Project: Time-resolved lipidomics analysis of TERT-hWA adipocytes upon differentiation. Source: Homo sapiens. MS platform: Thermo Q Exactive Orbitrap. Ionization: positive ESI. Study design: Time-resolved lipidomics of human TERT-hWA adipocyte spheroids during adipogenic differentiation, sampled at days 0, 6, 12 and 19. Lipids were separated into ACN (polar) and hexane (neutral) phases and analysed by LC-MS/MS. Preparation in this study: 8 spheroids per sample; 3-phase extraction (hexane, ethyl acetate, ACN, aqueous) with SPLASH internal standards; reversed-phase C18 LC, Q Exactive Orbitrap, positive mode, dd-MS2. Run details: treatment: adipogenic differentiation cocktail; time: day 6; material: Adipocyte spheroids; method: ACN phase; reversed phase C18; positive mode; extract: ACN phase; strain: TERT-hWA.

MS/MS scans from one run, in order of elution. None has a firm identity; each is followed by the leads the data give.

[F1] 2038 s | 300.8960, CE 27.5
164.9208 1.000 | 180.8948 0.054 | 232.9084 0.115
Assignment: Reads as inorganic or metal-containing ion.

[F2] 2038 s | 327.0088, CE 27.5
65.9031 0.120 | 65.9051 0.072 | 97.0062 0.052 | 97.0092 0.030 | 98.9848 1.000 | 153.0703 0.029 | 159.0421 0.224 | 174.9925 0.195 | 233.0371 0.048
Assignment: Ion formula probably C9H19Cl3O4P+.

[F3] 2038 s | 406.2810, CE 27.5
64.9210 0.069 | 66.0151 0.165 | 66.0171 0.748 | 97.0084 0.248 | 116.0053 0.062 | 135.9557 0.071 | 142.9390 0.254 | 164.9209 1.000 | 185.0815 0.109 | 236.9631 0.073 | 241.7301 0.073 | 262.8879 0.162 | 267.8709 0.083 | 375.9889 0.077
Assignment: Ion formula probably C20H40NO7+. This spectrum alone may not be enough to confirm it. Some main peaks are unassigned, so the spectrum may be mixed.

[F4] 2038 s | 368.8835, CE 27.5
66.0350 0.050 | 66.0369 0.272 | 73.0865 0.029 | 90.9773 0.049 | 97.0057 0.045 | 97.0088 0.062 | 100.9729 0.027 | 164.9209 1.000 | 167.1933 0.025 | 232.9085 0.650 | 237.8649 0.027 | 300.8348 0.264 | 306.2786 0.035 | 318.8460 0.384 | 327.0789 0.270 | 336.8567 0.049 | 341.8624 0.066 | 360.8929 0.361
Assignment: Reads as inorganic or metal-containing ion. The spectrum may be mixed.

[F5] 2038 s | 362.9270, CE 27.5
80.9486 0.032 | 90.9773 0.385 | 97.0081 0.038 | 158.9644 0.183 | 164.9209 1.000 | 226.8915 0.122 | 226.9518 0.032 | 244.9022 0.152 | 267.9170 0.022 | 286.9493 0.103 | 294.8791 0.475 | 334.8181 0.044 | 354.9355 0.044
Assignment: Reads as inorganic or metal-containing ion. The spectrum may be mixed.

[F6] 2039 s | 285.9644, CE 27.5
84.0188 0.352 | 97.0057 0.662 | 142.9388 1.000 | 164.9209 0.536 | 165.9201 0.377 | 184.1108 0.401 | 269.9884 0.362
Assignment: Reads as inorganic or metal-containing ion. The spectrum may be mixed.

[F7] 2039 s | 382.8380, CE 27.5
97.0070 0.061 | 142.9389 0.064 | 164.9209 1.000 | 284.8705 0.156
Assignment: Reads as inorganic or metal-containing ion.

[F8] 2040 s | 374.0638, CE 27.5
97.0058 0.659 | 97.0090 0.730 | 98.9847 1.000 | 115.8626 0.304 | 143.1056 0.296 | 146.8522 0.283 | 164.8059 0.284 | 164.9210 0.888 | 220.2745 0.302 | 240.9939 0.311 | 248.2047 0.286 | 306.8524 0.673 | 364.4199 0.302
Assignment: Reads as inorganic or metal-containing ion. A better scan would help confirm this.
